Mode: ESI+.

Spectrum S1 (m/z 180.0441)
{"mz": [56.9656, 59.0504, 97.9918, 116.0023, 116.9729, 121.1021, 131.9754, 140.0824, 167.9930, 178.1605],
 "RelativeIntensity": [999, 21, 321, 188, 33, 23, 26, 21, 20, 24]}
Likely calcium adduct ion: CaC6H10N3O+. Confidence 0.90. RT 8.5 min.

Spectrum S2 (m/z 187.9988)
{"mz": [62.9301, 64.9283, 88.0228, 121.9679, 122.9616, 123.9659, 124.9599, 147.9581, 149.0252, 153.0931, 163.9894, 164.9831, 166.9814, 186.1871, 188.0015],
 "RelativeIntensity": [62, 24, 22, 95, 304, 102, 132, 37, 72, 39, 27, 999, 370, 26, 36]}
Likely inorganic or metal-containing ion. Confidence 0.80. RT 8.5 min.

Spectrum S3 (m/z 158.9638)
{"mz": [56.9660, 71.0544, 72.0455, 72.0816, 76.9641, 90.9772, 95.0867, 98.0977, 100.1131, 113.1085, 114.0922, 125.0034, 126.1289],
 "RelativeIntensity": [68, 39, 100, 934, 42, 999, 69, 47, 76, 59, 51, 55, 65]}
No confident match or formula. RT 8.5 min.

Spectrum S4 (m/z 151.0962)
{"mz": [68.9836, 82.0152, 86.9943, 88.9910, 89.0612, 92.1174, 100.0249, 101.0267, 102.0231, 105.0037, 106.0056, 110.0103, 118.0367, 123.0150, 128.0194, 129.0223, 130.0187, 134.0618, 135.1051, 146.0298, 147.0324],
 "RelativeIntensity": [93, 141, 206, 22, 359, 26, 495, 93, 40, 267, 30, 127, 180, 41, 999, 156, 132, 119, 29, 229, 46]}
Ion formula C6H15O4+; adduct and structure open. Some main peaks are unassigned, so the spectrum may be mixed. RT 8.6 min.

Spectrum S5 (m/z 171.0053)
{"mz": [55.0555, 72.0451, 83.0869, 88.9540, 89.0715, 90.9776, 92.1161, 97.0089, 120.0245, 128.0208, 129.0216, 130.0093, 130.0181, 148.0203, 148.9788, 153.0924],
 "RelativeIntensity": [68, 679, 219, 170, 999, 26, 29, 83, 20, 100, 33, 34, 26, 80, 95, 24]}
Unknown. RT 8.5 min.

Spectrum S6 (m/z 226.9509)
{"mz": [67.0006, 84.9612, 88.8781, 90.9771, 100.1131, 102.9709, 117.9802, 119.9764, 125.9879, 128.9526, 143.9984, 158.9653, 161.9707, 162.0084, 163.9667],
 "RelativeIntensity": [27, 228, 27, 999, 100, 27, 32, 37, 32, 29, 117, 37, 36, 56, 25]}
Likely inorganic or metal-containing ion. Confidence 0.80. RT 8.5 min.

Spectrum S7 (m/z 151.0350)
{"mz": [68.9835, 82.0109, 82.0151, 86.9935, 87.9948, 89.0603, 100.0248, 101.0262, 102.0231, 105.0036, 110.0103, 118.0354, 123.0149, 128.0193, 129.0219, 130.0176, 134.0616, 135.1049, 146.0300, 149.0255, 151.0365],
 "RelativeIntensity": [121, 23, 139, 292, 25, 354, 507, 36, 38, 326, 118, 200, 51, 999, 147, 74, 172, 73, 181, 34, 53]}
Likely magnesium adduct ion: MgC5H7N2O2+. Confidence 0.79. RT 8.5 min.

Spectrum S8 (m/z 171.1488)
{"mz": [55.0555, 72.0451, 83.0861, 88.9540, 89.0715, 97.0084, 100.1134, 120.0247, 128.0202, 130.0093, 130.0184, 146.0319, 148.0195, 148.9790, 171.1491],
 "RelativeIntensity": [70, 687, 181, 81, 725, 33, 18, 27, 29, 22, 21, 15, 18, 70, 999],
 "label": ["C4H7+", "C3H6NO+ (C6H13N lost)", "C6H11+ (C3H8N2O lost)", "", "C3H9N2O+ (C6H10 lost)", "", "", "", "", "", "", "", "", "", "precursor"]}
Likely formula C9H18N2O ([M+H]+, ion C9H19N2O+). Confidence 0.88. RT 8.5 min.
Candidates for C9H18N2O [M+H]+, with the chance of each: 3-Cyclohexyl-1,1-dimethylurea, CN(C)C(=O)NC1CCCCC1: 0.27; none of these: 0.73

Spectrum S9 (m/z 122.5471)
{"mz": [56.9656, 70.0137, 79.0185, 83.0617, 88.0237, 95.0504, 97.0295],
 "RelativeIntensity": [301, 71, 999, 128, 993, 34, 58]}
Not annotated. RT 8.5 min.

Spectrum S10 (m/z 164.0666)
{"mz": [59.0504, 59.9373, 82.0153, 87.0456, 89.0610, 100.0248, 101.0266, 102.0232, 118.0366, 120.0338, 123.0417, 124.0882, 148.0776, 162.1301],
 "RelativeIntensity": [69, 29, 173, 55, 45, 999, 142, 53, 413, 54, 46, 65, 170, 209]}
Likely magnesium adduct ion: MgC6H10N3O+. This scan alone may not settle the call. Confidence 0.85. RT 8.6 min.

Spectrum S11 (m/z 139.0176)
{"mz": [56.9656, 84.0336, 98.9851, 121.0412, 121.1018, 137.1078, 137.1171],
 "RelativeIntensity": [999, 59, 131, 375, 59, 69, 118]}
Likely calcium adduct ion: CaC4H7N2O+. This scan alone may not settle the call. Confidence 0.90. RT 8.5 min.

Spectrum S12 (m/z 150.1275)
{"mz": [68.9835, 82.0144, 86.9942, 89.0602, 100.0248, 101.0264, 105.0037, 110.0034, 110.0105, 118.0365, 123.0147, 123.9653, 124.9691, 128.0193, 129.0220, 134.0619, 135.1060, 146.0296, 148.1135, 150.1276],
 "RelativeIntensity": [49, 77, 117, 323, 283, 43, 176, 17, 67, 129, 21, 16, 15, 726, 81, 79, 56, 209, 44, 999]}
Ion formula probably C10H16N+. This spectrum alone may not be enough to confirm it. Some main peaks are unassigned, so the spectrum may be mixed. RT 8.5 min.

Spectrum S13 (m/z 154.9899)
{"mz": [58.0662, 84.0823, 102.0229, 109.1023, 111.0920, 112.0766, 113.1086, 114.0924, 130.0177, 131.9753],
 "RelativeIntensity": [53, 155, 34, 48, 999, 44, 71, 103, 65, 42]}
Unassigned. RT 8.6 min.

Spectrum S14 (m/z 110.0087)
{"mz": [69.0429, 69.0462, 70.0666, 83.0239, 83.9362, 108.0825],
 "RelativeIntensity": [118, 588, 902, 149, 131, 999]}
No annotation. RT 8.6 min.

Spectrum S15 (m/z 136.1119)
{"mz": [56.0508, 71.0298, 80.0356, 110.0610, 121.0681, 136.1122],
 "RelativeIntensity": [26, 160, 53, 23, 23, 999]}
Ion formula C9H14N+; adduct and structure open. RT 8.5 min.

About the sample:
Organism listed for the study: Law enforcement seizures, Powder
Sample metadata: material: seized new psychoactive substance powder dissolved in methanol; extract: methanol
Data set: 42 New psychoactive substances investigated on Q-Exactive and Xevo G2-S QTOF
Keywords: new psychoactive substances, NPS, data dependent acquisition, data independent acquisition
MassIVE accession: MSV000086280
